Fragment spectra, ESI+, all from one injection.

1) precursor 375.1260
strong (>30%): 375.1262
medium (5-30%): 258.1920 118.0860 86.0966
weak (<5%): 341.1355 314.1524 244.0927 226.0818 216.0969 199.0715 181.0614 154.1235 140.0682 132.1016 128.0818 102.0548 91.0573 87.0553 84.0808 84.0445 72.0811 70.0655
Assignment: Fragments with one fitting formula: 154.1235 C9H16NO+, 128.0818 C5H10N3O+, 118.0860 C5H12NO2+, 102.0548 C4H8NO2+, 87.0553 C3H7N2O+, 86.0966 C5H12N+, 84.0808 C5H10N+, 84.0445 C4H6NO+, 72.0811 C4H10N+, 70.0655 C4H8N+. Often a marker: 86.0966 (leucine or isoleucine immonium), 84.0808 (lysine or pipecolate immonium), 84.0445 (glutamate or glutamine fragment); isomers are possible. RT = 1.0 min

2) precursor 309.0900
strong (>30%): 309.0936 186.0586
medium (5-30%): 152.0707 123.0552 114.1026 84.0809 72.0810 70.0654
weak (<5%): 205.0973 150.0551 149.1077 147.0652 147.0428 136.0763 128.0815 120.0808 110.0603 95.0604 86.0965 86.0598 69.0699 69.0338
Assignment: Fragments with one fitting formula: 152.0707 C8H10NO2+, 149.1077 C9H13N2+, 136.0763 C8H10NO+, 128.0815 C5H10N3O+, 120.0808 C8H10N+, 110.0603 C6H8NO+, 95.0604 C5H7N2+, 86.0965 C5H12N+, 86.0598 C4H8NO+, 84.0809 C5H10N+, 72.0810 C4H10N+, 70.0654 C4H8N+, 69.0699 C5H9+, 69.0338 C4H5O+. Often a marker: 84.0809 (lysine or pipecolate immonium), 70.0654 (proline immonium); isomers are possible. Ranked ion formulas (unconfirmed): C14H17N2O4S+ (score 0.48, explains 87%). RT = 1.0 min

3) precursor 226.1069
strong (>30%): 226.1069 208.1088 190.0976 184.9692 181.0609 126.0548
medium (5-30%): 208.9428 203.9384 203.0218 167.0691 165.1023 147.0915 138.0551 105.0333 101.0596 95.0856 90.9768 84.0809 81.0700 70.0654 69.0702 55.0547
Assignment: Ion formula probably C11H16NO4+. A better scan would help confirm this. RT = 1.0 min

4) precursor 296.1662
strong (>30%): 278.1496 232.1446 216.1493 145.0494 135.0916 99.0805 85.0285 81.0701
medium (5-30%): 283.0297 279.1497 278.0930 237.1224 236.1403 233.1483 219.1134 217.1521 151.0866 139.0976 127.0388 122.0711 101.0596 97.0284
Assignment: Fragments with one fitting formula: 139.0976 C6H11N4+, 99.0805 C6H11O+, 85.0285 C4H5O2+, 81.0701 C6H9+. RT = 1.0 min

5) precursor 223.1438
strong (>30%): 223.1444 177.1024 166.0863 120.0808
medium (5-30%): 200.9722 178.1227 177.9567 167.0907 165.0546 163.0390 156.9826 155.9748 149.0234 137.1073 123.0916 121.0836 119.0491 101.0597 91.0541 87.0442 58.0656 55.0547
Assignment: Ion formula probably C12H19N2O2+. The call may need more than this one scan. Confidence 0.77. RT = 1.0 min.
Peak assignments: 55.0547 C4H7+ (loss of C8H12N2O2); 58.0656 C3H8N+ (loss of C9H11NO2); 87.0442 C4H7O2+ (loss of C8H12N2); 91.0541 C7H7+ (loss of C5H12N2O2); 101.0597 C5H9O2+ (loss of C7H10N2); 119.0491 C8H7O+ (loss of C4H12N2O); 120.0808 C8H10N+ (loss of C4H9NO2); 123.0916 C7H11N2+ (loss of C5H8O2); 137.1073 C8H13N2+ (loss of C4H6O2); 166.0863 C9H12NO2+ (loss of C3H7N); 177.1024 C10H13N2O+ (loss of C2H6O); 178.1227 C11H16NO+ (loss of CH3NO); 223.1444 precursor

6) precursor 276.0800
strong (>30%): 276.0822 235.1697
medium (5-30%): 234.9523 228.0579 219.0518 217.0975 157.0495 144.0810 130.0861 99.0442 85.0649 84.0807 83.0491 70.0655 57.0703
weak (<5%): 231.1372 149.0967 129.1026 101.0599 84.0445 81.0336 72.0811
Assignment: Fragments with one fitting formula: 149.0967 C10H13O+, 144.0810 C10H10N+, 85.0649 C5H9O+, 84.0807 C5H10N+, 84.0445 C4H6NO+, 81.0336 C5H5O+, 72.0811 C4H10N+, 70.0655 C4H8N+, 57.0703 C4H9+. Often a marker: 84.0807 (lysine or pipecolate immonium), 70.0655 (proline immonium); isomers are possible. RT = 1.0 min

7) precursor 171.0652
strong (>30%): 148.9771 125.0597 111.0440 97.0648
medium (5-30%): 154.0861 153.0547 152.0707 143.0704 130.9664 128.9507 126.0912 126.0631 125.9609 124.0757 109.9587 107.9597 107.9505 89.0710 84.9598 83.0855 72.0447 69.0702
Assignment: C8H11O4+; most likely C8H10O4 as [M+H]+. No structure assigned. RT = 1.1 min

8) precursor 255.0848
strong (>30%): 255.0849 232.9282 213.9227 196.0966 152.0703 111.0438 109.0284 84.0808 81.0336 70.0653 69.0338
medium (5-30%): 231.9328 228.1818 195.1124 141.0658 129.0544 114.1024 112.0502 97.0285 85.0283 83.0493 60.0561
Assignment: Fragments with one fitting formula: 114.1024 C5H12N3+, 112.0502 C4H6N3O+, 97.0285 C5H5O2+, 85.0283 C4H5O2+, 84.0808 C5H10N+, 83.0493 C5H7O+, 81.0336 C5H5O+, 70.0653 C4H8N+, 69.0338 C4H5O+. Often a marker: 84.0808 (lysine or pipecolate immonium), 70.0653 (proline immonium); isomers are possible. RT = 1.1 min

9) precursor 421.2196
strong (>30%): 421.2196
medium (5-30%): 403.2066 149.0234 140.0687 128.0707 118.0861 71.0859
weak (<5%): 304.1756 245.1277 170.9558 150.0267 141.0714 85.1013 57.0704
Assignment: Ion formula probably C21H34NaO7+. A better scan would help confirm this. RT = 1.1 min

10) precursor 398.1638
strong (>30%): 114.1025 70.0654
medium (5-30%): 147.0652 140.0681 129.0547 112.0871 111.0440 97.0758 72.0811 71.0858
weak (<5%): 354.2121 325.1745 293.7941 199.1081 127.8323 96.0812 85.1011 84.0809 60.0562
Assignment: Fragments with one fitting formula: 129.0547 C6H9O3+, 114.1025 C5H12N3+, 97.0758 C5H9N2+, 72.0811 C4H10N+, 71.0858 C5H11+, 70.0654 C4H8N+. Often a marker: 70.0654 (proline immonium); isomers are possible. RT = 1.1 min

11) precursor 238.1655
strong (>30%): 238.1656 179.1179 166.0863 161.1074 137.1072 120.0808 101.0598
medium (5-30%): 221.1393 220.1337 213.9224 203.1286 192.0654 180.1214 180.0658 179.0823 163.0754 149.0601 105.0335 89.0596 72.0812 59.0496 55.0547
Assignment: Ion formula probably C11H20N5O+. Confidence 0.58. RT = 1.1 min.
Structure candidates for C11H19N5O [M+H]+, most likely first: Argvalin, CC(C)c1ncc(CCCN=C(N)N)[nH]c1=O 48%; other 52%
Peak assignments: 55.0547 C4H7+ (loss of C7H13N5O); 59.0496 C3H7O+ (loss of C8H13N5); 72.0812 C4H10N+ (loss of C7H10N4O); 105.0335 C7H5O+ (loss of C4H15N5); 120.0808 C8H10N+ (loss of C3H10N4O); 137.1072 C8H13N2+ (loss of C3H7N3O); 161.1074 C10H13N2+ (loss of CH7N3O); 179.1179 C10H15N2O+ (loss of CH5N3); 203.1286 C11H15N4+ (loss of H2O + NH3); 238.1656 precursor

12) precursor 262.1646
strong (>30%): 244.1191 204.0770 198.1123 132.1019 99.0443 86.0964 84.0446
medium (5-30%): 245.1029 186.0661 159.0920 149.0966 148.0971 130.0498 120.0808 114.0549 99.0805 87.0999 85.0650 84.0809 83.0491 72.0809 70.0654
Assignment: Ion formula probably C12H24NO5+. Likely class: Carboxylic acids and derivatives. Confidence 0.59. RT = 1.1 min.
Structure candidates for C12H23NO5 [M+H]+, most likely first: COCCOCCC(=O)NC(CC(C)C)C(=O)O 8%; CC(C)CC(NC(=O)C(O)C(C)(C)CO)C(=O)O 3%; other 89%
Peak assignments: 70.0654 C4H8N+ (loss of C8H16O5); 72.0809 C4H10N+ (loss of C8H14O5); 83.0491 C5H7O+ (loss of C7H17NO4); 84.0446 C4H6NO+ (loss of C8H18O4); 84.0809 C5H10N+ (loss of C7H14O5); 85.0650 C5H9O+ (loss of C7H15NO4); 86.0964 C5H12N+ (loss of C7H12O5); 99.0443 C5H7O2+ (loss of C7H17NO3); 99.0805 C6H11O+ (loss of C6H13NO4); 114.0549 C5H8NO2+ (loss of C7H16O3); 120.0808 C8H10N+ (loss of C4H14O5); 130.0498 C5H8NO3+ (loss of C7H16O2); 132.1019 C6H14NO2+ (loss of C6H10O3); 148.0971 C6H14NO3+ (loss of C6H10O2); 149.0966 C10H13O+ (loss of C2H11NO4); 198.1123 C10H16NO3+ (loss of C2H8O2)

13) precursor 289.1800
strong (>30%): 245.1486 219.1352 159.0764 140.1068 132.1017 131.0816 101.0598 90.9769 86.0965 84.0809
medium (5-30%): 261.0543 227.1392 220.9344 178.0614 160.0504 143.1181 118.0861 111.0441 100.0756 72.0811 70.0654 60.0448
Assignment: Fragments with one fitting formula: 143.1181 C7H15N2O+, 111.0441 C6H7O2+, 101.0598 C5H9O2+, 86.0965 C5H12N+, 84.0809 C5H10N+, 72.0811 C4H10N+, 70.0654 C4H8N+, 60.0448 C2H6NO+. Often a marker: 86.0965 (leucine or isoleucine immonium), 84.0809 (lysine or pipecolate immonium); isomers are possible. RT = 1.1 min

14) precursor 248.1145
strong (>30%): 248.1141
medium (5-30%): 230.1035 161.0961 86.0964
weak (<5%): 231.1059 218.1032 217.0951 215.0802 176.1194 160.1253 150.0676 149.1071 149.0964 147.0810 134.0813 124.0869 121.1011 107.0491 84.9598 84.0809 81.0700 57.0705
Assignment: Precursor loses H2O to 230.1035, CH2O to 218.1032. Fragments with one fitting formula: 149.1071 C9H13N2+, 134.0813 C5H12NO3+, 124.0869 C6H10N3+, 86.0964 C5H12N+, 84.0809 C5H10N+, 57.0705 C4H9+. Often a marker: 86.0964 (leucine or isoleucine immonium); isomers are possible. RT = 1.1 min

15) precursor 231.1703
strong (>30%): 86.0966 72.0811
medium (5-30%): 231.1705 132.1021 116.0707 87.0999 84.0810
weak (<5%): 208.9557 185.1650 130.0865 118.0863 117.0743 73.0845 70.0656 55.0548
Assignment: [M+H]+ of C11H22N2O3; a weak lead is ValylIsoleucine, CCC(C)C(NC(=O)C(N)C(C)C)C(=O)O or something close to it. Confidence 0.54. RT = 1.1 min.
Peak assignments: 55.0548 C4H7+ (loss of C7H16N2O3); 70.0656 C4H8N+ (loss of C7H15NO3); 72.0811 C4H10N+ (loss of C7H13NO3); 84.0810 C5H10N+ (loss of C6H13NO3); 86.0966 C5H12N+ (loss of C6H11NO3); 116.0707 C5H10NO2+ (loss of C6H13NO); 132.1021 C6H14NO2+ (loss of C5H9NO); 231.1705 precursor

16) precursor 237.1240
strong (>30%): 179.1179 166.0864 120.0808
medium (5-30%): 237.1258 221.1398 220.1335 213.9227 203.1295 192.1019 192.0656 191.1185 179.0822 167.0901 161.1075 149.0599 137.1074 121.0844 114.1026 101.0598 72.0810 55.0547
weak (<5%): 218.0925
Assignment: C12H17N2O3+; most likely C12H16N2O3 as [M+H]+. No structure assigned. A better scan would help confirm this. Confidence 0.80. RT = 1.1 min.
Structure candidates for C12H16N2O3 [M+H]+, most likely first: Ala-phe, CC(N)C(=O)NC(Cc1ccccc1)C(=O)O 28%; beta-Ala-Phe, NCCC(=O)NC(Cc1ccccc1)C(=O)O 5%; other 67%
Peak assignments: 55.0547 C4H7+ (loss of C8H10N2O3); 72.0810 C4H10N+ (loss of C8H7NO3); 101.0598 C5H9O2+ (loss of C7H8N2O); 120.0808 C8H10N+ (loss of C4H7NO3); 137.1074 C8H13N2+ (loss of C4H4O3); 149.0599 C9H9O2+ (loss of C3H8N2O); 161.1075 C10H13N2+ (loss of C2H4O3); 166.0864 C9H12NO2+ (loss of C3H5NO); 179.0822 C9H11N2O2+ (loss of C3H6O); 179.1179 C10H15N2O+ (loss of C2H2O2); 191.1185 C11H15N2O+ (loss of CH2O2); 192.0656 C10H10NO3+ (loss of C2H7N); 192.1019 C11H14NO2+ (loss of CH3NO); 237.1258 precursor

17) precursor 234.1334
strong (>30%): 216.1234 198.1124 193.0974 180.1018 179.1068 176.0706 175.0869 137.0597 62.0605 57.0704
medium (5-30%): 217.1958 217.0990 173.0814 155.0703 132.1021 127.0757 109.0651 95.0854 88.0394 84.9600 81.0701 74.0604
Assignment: C10H20NO5+; most likely C10H19NO5 as [M+H]+. No structure assigned. Confidence 0.94. RT = 1.1 min.
Peak assignments: 57.0704 C4H9+ (loss of C6H11NO5); 62.0605 C2H8NO+ (loss of C8H12O4); 74.0604 C3H8NO+ (loss of C7H12O4); 81.0701 C6H9+ (loss of C4H11NO5); 88.0394 C3H6NO2+ (loss of C7H14O3); 95.0854 C7H11+ (loss of C3H9NO5); 109.0651 C7H9O+ (loss of C3H11NO4); 127.0757 C7H11O2+ (loss of C3H9NO3); 132.1021 C6H14NO2+ (loss of C4H6O3); 137.0597 C8H9O2+ (loss of C2H11NO3); 155.0703 C8H11O3+ (loss of C2H9NO2); 173.0814 C8H13O4+ (loss of C2H7NO); 180.1018 C10H14NO2+ (loss of 3 H2O); 198.1124 C10H16NO3+ (loss of 2 H2O); 216.1234 C10H18NO4+ (loss of H2O)

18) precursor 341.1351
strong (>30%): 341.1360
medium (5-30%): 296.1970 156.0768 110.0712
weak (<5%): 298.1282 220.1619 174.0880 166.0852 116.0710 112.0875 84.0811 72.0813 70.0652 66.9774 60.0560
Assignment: Precursor loses HNCO to 298.1282. Fragments with one fitting formula: 116.0710 C5H10NO2+, 110.0712 C5H8N3+, 84.0811 C5H10N+, 72.0813 C4H10N+, 70.0652 C4H8N+. Often a marker: 110.0712 (histidine immonium), 70.0652 (proline immonium); isomers are possible. RT = 1.1 min

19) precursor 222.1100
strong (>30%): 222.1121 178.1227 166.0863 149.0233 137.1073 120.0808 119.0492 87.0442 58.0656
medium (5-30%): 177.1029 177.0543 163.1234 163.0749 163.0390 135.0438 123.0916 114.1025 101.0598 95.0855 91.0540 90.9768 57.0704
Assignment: [M+H]+ of C12H15NO3; a weak lead is 3-phenyl-2-(propanoylamino)propanoic acid, CCC(=O)NC(Cc1ccccc1)C(=O)O or something close to it. Likely class: Carboxylic acids and derivatives. Confidence 0.59. RT = 1.1 min.
Peak assignments: 57.0704 C4H9+ (loss of C8H7NO3); 58.0656 C3H8N+ (loss of C9H8O3); 87.0442 C4H7O2+ (loss of C8H9NO); 91.0540 C7H7+ (loss of C5H9NO3); 95.0855 C7H11+ (loss of C5H5NO3); 101.0598 C5H9O2+ (loss of C7H7NO); 119.0492 C8H7O+ (loss of C4H9NO2); 120.0808 C8H10N+ (loss of C4H6O3); 135.0438 C8H7O2+ (loss of C4H9NO); 149.0233 C8H5O3+ (loss of C4H11N); 163.0390 C9H7O3+ (loss of C3H9N); 163.0749 C10H11O2+ (loss of C2H5NO); 166.0863 C9H12NO2+ (loss of C3H4O); 177.0543 C10H9O3+ (loss of C2H7N); 178.1227 C11H16NO+ (loss of CO2); 222.1121 precursor

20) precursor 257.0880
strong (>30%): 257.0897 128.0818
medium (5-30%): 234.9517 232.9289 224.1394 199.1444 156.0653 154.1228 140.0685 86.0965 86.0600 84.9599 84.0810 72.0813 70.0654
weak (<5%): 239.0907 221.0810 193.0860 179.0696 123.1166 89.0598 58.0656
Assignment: Fragments with one fitting formula: 89.0598 C4H9O2+, 86.0965 C5H12N+, 86.0600 C4H8NO+, 84.0810 C5H10N+, 72.0813 C4H10N+, 70.0654 C4H8N+, 58.0656 C3H8N+. RT = 1.2 min

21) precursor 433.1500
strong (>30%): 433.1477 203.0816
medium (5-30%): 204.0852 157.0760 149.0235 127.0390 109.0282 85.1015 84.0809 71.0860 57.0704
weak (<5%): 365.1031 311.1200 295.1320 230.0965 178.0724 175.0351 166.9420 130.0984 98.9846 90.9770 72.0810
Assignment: Fragments with one fitting formula: 157.0760 C10H9N2+, 85.1015 C6H13+, 84.0809 C5H10N+, 72.0810 C4H10N+, 71.0860 C5H11+, 57.0704 C4H9+. RT = 1.2 min

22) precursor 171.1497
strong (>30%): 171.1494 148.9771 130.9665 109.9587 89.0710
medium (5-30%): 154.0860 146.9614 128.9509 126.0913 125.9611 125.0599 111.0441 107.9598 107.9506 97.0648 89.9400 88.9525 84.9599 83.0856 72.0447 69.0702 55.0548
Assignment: Ion formula probably C9H19N2O+. Much of the strong signal is not assigned to this ion. RT = 1.2 min

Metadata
Organism: Rattus norvegicus
Acquired on: Q Exactive
Sample metadata: material: feces
Title: ONR RatStudy
Tags: Sleep Deprivation
